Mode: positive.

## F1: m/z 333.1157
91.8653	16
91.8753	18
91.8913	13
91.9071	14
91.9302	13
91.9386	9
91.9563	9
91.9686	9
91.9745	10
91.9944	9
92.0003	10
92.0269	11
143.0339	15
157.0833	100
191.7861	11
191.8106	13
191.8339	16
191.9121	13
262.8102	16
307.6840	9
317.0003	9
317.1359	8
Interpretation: Losses from the precursor: C6H8O6 to 157.0833. RT 184 s.

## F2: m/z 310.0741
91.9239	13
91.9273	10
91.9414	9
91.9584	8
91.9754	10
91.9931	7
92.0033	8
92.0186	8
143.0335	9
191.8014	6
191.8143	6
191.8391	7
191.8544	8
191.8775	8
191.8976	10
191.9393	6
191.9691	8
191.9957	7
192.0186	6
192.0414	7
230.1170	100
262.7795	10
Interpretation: Tentative composition C14H16NO5S+. (p = 0.85). RT 238 s.
Annotated peaks: 143.0335: C6H7O4+; 191.9957: C5H6NO5S+; 230.1170: C14H16NO2+

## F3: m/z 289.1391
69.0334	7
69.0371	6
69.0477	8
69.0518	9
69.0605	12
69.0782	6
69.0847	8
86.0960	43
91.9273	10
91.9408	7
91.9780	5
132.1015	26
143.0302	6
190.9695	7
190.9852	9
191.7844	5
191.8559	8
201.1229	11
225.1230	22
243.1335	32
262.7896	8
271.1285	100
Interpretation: C12H21N2O6+; most likely C12H20N2O6 as [M+H]+. No structure assigned. Likely class: Carboxylic acids and derivatives. (p = 0.75). RT 298 s.
Annotated peaks: 69.0334: C4H5O+; 86.0960: C5H12N+; 132.1015: C6H14NO2+; 201.1229: C9H17N2O3+; 225.1230: C11H17N2O3+; 243.1335: C11H19N2O4+; 271.1285: C12H19N2O5+

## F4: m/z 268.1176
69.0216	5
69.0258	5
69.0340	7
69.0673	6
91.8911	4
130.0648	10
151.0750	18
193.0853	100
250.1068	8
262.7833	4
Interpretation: C13H18NO5+; most likely C13H17NO5 as [M+H]+. No structure assigned. Likely class: Carboxylic acids and derivatives. (p = 0.72). RT 344 s.
Annotated peaks: 69.0340: C4H5O+; 130.0648: C9H8N+; 151.0750: C9H11O2+; 193.0853: C11H13O3+; 250.1068: C13H16NO4+

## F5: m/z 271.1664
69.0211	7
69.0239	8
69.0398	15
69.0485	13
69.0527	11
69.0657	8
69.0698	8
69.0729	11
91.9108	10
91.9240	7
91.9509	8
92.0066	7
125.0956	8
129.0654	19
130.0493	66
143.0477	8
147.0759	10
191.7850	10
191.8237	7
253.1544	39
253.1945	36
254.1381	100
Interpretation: Losses from the precursor: H2O to 253.1544. RT 419 s.

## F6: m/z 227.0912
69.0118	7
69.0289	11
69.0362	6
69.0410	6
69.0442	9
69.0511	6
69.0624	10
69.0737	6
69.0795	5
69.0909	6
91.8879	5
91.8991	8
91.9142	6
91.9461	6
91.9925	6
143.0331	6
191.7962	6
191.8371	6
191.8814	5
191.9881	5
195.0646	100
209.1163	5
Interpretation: C11H15O5+; most likely C11H14O5 as [M+H]+. No structure assigned. Likely class: Benzene and substituted derivatives. (p = 0.74). RT 421 s.
Chance of each structure for C11H14O5 [M+H]+: 13% methyl 2,4,6-trimethoxybenzoate, COC(=O)c1c(OC)cc(OC)cc1OC; 7% Sarracenin, COC(=O)C1=COC2OC3CC1C2C(C)O3; 4% methyl 2-hydroxy-4,6-dimethoxy-3-methylbenzoate, COC(=O)c1c(OC)cc(OC)c(C)c1O; 76% none of these
Annotated peaks: 143.0331: C6H7O4+; 195.0646: C10H11O4+

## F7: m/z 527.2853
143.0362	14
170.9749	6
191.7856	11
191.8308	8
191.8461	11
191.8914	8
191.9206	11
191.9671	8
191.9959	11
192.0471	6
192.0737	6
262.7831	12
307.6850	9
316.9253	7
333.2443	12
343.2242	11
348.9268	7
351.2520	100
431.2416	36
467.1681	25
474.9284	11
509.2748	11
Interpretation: Tentative composition C27H43O10+. (p = 0.64). RT 430 s.
Annotated peaks: 351.2520: C21H35O4+; 431.2416: C25H35O6+; 509.2748: C27H41O9+

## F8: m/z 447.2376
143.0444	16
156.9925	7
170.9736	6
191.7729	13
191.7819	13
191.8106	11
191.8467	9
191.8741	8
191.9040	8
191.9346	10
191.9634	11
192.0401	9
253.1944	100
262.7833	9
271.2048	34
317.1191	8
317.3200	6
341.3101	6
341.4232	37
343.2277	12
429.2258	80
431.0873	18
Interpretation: C25H35O7+; most likely C25H34O7 as [M+H]+. No structure assigned. (p = 0.78). RT 448 s.
Annotated peaks: 253.1944: C19H25+; 271.2048: C19H27O+; 429.2258: C25H33O6+

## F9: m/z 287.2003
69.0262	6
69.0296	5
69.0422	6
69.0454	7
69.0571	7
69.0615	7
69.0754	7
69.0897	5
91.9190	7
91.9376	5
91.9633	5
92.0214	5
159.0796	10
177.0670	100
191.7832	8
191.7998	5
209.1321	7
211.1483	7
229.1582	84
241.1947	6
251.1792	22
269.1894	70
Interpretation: Tentative composition C19H27O2+. May be an in-source fragment. (p = 0.89). RT 461 s.
Annotated peaks: 159.0796: C11H11O+; 209.1321: C16H17+; 211.1483: C16H19+; 229.1582: C16H21O+; 241.1947: C18H25+; 251.1792: C19H23+; 269.1894: C19H25O+

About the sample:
Species: Homo sapiens
Instrument: LTQ Orbitrap
This injection: method: positive ionization, DDA, LTQ Orbitrap; treatment: blueberry (Vaccinium corymbosum) supplement; time: 48 h; material: urine
Data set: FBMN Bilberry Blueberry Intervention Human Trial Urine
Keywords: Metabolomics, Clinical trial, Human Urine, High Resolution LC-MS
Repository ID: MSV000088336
